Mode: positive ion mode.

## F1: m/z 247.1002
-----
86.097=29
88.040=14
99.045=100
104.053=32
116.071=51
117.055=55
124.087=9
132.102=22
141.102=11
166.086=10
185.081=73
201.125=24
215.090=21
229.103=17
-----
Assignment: Fragments with one fitting formula: 117.055 C5H9O3+, 99.045 C5H7O2+, 88.040 C3H6NO2+. RT = 2.1 min

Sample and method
Source given for the study: environmental samples
Acquired on: Q Exactive
Preparation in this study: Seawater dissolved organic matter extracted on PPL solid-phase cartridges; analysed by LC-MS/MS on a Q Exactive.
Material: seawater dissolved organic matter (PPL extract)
Setting: coastal survey (SMART)
Extract: PPL solid phase extraction
Project: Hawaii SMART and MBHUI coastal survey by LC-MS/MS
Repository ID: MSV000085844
